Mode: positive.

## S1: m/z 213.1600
  55.0546	48% [C4H7+]
  57.0701	28% [C4H9+]
  67.0544	39% [C5H7+]
  69.0700	53% [C5H9+]
  70.0652	72% [C4H8N+]
  72.0808	62% [C4H10N+]
  79.0543	27% [C6H7+]
  81.0700	49% [C6H9+]
  83.0855	45% [C6H11+]
  84.0443	25% [C4H6NO+]
  84.0808	24% [C5H10N+]
  86.0964	46% [C5H12N+]
  88.0757	99% [C4H10NO+]
  93.0700	34% [C7H9+]
  95.0856	43% [C7H11+]
  97.0649	23% [C6H9O+]
  100.0759	31% [C5H10NO+]
  107.0855	29% [C8H11+]
  116.9663	51%
  121.1011	25% [C9H13+ loss of C2H8N2O2]
  125.0710	33% [C6H9N2O+ loss of C5H12O]
  130.9820	100%
  140.9663	56%
  156.9747	35%
  158.9767	100%
  174.9849	23%
  195.0768	23%
  213.1606	69% [precursor]
Annotation?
Tentative composition C11H21N2O2+. Eluted at 0.9 min.

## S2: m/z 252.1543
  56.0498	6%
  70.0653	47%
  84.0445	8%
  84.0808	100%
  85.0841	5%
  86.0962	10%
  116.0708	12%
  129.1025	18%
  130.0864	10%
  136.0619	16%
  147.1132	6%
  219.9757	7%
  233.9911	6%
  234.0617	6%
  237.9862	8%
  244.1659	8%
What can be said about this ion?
Fragments with one fitting formula: 147.1132 C6H15N2O2+, 130.0864 C6H12NO2+, 129.1025 C6H13N2O+, 116.0708 C5H10NO2+, 86.0962 C5H12N+, 84.0808 C5H10N+, 70.0653 C4H8N+, 56.0498 C3H6N+. Possible markers: 84.0808 (lysine or pipecolate immonium), 70.0653 (proline immonium). Eluted at 0.6 min.

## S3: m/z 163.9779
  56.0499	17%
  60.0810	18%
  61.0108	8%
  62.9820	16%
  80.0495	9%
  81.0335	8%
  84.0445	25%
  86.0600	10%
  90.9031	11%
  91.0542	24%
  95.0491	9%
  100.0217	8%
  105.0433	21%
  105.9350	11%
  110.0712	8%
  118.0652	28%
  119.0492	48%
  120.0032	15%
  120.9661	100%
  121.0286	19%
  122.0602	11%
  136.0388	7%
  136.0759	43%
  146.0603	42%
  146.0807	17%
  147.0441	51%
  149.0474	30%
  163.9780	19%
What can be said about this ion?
Tentative composition C2H7KNO3S+. This ion alone may not settle the call. Eluted at 0.4 min.

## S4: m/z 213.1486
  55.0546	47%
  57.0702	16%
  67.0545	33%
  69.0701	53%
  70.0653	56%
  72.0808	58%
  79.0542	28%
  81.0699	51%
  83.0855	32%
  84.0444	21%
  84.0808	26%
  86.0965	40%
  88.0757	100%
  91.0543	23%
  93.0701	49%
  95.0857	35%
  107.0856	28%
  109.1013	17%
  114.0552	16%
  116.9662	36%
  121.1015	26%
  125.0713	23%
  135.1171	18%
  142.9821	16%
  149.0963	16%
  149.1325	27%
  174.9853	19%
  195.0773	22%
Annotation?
Precursor loses CH2O2 + H2O to 149.1325. Fragments with one fitting formula: 149.1325 C11H17+, 135.1171 C10H15+, 121.1015 C9H13+, 109.1013 C8H13+, 107.0856 C8H11+, 95.0857 C7H11+, 93.0701 C7H9+, 83.0855 C6H11+, 81.0699 C6H9+, 79.0542 C6H7+, 69.0701 C5H9+, 67.0545 C5H7+, 57.0702 C4H9+, 55.0546 C4H7+. Eluted at 1.4 min.

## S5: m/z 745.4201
  60.0446	5% [C2H6NO+]
  69.0699	6% [C5H9+]
  70.0652	68% [C4H8N+]
  72.0808	10% [C4H10N+]
  84.0444	9% [C4H6NO+]
  84.0808	12% [C5H10N+]
  86.0964	100% [C5H12N+]
  110.0712	6% [C5H8N3+]
  112.0869	12% [C5H10N3+]
  115.0866	13% [C5H11N2O+]
  129.1022	7% [C6H13N2O+]
  130.0499	7% [C5H8NO3+]
  147.0764	6% [C5H11N2O3+]
  211.1560	8% [C10H19N4O+]
  225.1231	6% [C11H17N2O3+]
  253.1659	16% [C12H21N4O2+]
  399.2343	4%
  745.4195	9% [precursor]
What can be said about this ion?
Tentative composition C31H57N10O11+. Eluted at 2.4 min.

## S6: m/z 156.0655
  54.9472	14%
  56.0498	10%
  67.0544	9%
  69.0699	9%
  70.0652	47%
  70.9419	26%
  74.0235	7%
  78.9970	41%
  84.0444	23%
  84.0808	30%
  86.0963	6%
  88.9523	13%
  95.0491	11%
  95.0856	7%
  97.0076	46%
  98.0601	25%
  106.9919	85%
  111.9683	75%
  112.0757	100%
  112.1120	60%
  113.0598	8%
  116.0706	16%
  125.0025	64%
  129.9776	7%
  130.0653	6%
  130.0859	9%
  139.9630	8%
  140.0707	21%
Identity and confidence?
Tentative composition C7H10NO3+. This ion alone may not settle the call. Some main peaks are unassigned, so the spectrum may be mixed. Eluted at 2.1 min.

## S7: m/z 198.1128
  56.0498	16% [C3H6N+]
  62.0604	86% [C2H8NO+]
  69.0699	18% [C5H9+]
  70.0652	19% [C4H8N+]
  72.0809	17% [C4H10N+]
  82.0652	13% [C5H8N+]
  84.0445	18% [C4H6NO+]
  84.0808	14% [C5H10N+]
  86.0602	21% [C4H8NO+]
  86.0963	26% [C5H12N+]
  96.0443	14% [C5H6NO+]
  96.0808	17% [C6H10N+]
  100.1122	62% [C6H14N+ loss of C4H2O3]
  110.0601	18% [C6H8NO+ loss of C4H8O2]
  118.9633	14%
  124.0760	13% [C7H10NO+ loss of C3H6O2]
  125.0710	13%
  137.0459	100%
  152.0376	15%
  152.0707	22% [C8H10NO2+ loss of C2H6O]
  152.1067	35% [C9H14NO+ loss of CH2O2]
  153.0666	19%
  156.9751	36%
  168.0326	19%
  174.9870	22%
  179.9910	65%
  180.1017	19% [C10H14NO2+ loss of H2O]
  198.1131	70% [precursor]
Identity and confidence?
Tentative composition C10H16NO3+. Eluted at 0.6 min.

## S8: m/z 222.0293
  71.0730	8%
  86.0965	70% [C5H12N+]
  104.1071	37% [C5H14NO+ choline]
  105.1104	30%
  162.9558	57% [C2H5KO4P+ loss of C3H9N]
  222.0296	100% [precursor]
Annotation?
[M+K]+ of C5H14NO4P, probably Phosphocholine, C[N+](C)(C)CCOP(=O)([O-])O. Eluted at 0.3 min.
Possible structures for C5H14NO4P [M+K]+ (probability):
- 0.89 Phosphocholine, C[N+](C)(C)CCOP(=O)([O-])O
- 0.11 other

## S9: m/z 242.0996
  55.0545	2% [C4H7+]
  57.0702	3% [C4H9+]
  68.0492	2% [C4H6N+]
  69.0700	2% [C5H9+]
  70.0650	7% [C4H8N+]
  72.0805	5% [C4H10N+]
  81.0697	3% [C6H9+]
  83.0602	5%
  84.0443	9% [C4H6NO+]
  84.0806	6% [C5H10N+]
  86.0598	2% [C4H8NO+]
  86.0964	11% [C5H12N+]
  98.0599	2% [C5H8NO+]
  110.0714	2%
  112.0368	6% [C3H7NNaO2+]
  114.0549	2% [C5H8NO2+]
  136.9315	2%
  137.0459	2%
  141.9855	3%
  153.0518	5% [C6H10NaO3+ loss of C3H7NO2]
  154.9411	8%
  169.9803	2%
  172.9528	12%
  186.0011	3%
  196.0083	3%
  197.1283	9%
  224.0892	7% [C9H15NNaO4+ loss of H2O]
  242.0995	100% [precursor]
What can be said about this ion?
Ion C9H17NNaO5+, likely [M+Na]+ of C9H17NO5; structure open. Eluted at 0.9 min.
Possible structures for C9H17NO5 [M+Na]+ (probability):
- 0.36 pantothenic acid, CC(C)(CO)C(O)C(=O)NCCC(=O)O
- 0.04 CC(C)(CO)C(O)C(=O)OCCC(N)=O
- 0.60 other

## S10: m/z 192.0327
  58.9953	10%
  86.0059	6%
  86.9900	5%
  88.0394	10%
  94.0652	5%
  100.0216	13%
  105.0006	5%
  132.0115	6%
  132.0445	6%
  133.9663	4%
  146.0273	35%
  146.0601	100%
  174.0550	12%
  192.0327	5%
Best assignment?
Ion C6H10NO4S+, likely [M+H]+ of C6H9NO4S; structure open. Some main peaks are unassigned, so the spectrum may be mixed. Eluted at 0.9 min.

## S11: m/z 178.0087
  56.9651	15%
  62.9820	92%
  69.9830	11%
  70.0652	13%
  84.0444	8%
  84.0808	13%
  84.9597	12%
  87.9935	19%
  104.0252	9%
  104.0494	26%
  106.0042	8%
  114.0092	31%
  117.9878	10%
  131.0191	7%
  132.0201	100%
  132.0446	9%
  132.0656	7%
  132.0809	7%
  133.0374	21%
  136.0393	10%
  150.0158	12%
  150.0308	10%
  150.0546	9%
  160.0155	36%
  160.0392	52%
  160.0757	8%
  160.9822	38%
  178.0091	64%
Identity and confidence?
Precursor loses NH3 to 160.9822. Eluted at 0.3 min.

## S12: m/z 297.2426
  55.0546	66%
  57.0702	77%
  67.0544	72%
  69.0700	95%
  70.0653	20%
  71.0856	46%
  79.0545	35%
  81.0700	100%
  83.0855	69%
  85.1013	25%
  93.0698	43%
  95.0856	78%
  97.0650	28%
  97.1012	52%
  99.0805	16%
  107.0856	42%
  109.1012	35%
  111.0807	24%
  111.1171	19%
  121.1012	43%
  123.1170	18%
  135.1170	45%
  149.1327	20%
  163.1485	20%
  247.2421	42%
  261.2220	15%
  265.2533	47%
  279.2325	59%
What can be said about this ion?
Precursor loses H2O to 279.2325, 2 H2O to 261.2220. Fragments with one fitting formula: 163.1485 C12H19+, 149.1327 C11H17+, 135.1170 C10H15+, 123.1170 C9H15+, 121.1012 C9H13+, 111.1171 C8H15+, 111.0807 C7H11O+, 109.1012 C8H13+, 107.0856 C8H11+, 99.0805 C6H11O+, 97.1012 C7H13+, 97.0650 C6H9O+, 95.0856 C7H11+, 93.0698 C7H9+, 85.1013 C6H13+, 83.0855 C6H11+, 81.0700 C6H9+, 79.0545 C6H7+, 71.0856 C5H11+, 70.0653 C4H8N+, 69.0700 C5H9+, 67.0544 C5H7+, 57.0702 C4H9+, 55.0546 C4H7+. Possible markers: 70.0653 (proline immonium). Eluted at 1.5 min.

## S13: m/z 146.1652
  58.0654	8% [C3H8N+ loss of C4H12N2]
  60.0811	6% [C3H10N+ loss of C4H10N2]
  72.0809	100% [C4H10N+ loss of C3H10N2]
  84.0809	7%
  87.0442	14%
  100.0216	5%
  100.0758	5%
  112.1122	26%
  118.0652	12%
  128.0496	12%
  129.1387	9% [C7H17N2+ loss of NH3]
  146.1650	5% [precursor]
What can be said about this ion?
Tentatively spermidine, NCCCCNCCCN (C7H19N3, [M+H]+). Class: Organonitrogen compounds. Eluted at 0.8 min.
Possible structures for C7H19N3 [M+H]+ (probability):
- 0.65 spermidine, NCCCCNCCCN
- 0.35 other

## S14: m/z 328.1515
  60.0809	10% [C3H10N+]
  70.0653	17% [C4H8N+]
  72.0808	7% [C4H10N+]
  86.0964	43% [C5H12N+]
  104.1071	100% [C5H14NO+]
  124.9999	22% [C2H6O4P+]
  145.0859	11% [C7H13O3+]
  184.0736	82% [C5H15NO4P+]
  310.1409	7% [C12H25NO6P+ loss of H2O]
  328.1524	35% [precursor]
What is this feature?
Tentatively the lipid LPC 4:0 (C12H26NO7P, [M+H]+). Eluted at 1.2 min.

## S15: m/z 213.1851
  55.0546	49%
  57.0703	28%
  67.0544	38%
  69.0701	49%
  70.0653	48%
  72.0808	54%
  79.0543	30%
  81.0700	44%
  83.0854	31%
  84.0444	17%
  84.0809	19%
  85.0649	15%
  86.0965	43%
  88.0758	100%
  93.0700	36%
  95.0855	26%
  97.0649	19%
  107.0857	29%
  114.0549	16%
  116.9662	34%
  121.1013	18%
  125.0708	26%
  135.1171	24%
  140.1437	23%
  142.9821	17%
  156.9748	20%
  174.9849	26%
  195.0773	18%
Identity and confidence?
Fragments with one fitting formula: 140.1437 C9H18N+, 97.0649 C6H9O+, 95.0855 C7H11+, 85.0649 C5H9O+, 83.0854 C6H11+, 81.0700 C6H9+, 69.0701 C5H9+, 67.0544 C5H7+, 57.0703 C4H9+, 55.0546 C4H7+. Eluted at 1.4 min.

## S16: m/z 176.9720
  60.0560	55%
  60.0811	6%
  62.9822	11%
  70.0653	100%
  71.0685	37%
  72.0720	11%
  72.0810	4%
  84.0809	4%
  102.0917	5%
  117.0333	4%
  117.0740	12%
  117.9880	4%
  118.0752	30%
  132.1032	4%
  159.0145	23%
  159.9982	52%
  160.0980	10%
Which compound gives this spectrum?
No annotation. Eluted at 0.2 min.

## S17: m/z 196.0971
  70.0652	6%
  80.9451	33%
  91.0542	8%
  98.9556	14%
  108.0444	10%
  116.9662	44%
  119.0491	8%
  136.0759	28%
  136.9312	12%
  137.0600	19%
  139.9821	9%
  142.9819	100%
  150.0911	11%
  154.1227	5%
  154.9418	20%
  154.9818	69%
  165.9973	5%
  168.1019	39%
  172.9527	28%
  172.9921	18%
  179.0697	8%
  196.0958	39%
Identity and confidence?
Composition C10H14NO3+; not identified further. Some main peaks are unassigned, so the spectrum may be mixed. Eluted at 1.1 min.

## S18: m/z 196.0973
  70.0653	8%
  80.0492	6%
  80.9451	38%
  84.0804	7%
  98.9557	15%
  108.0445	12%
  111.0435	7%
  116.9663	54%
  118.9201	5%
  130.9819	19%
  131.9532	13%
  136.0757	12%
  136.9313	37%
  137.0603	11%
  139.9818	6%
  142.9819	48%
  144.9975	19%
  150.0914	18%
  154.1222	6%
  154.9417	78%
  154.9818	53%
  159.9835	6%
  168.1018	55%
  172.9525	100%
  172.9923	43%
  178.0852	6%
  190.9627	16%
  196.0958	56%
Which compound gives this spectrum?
Tentative composition C10H14NO3+. This scan alone may not settle the call. Some main peaks are unassigned, so the spectrum may be mixed. Eluted at 0.7 min.

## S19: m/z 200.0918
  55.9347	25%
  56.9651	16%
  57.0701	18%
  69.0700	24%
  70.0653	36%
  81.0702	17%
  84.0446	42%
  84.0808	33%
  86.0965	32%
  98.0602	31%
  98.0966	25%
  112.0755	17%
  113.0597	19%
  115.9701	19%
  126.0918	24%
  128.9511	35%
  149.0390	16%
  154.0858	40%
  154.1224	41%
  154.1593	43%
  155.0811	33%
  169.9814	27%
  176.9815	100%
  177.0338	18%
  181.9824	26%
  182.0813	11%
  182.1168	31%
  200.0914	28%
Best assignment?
Composition C9H14NO4+; not identified further. This scan alone may not settle the call. Eluted at 1.5 min.

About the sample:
Source: Mus musculus
Instrument: Q Exactive
Preparation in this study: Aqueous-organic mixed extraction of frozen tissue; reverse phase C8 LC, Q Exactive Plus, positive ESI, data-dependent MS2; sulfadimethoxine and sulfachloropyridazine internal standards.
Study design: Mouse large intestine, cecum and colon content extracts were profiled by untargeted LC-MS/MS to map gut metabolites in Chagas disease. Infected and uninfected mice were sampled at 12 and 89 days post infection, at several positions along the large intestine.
Material: large intestine tissue
Setting: 5 cm from anus
Method: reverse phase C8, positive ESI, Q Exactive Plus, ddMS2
Health: Chagas disease
Time: 12 days post infection
Treatment: Trypanosoma cruzi infection
Dataset: Mice GIMap Large-Intestine Positive
Accession: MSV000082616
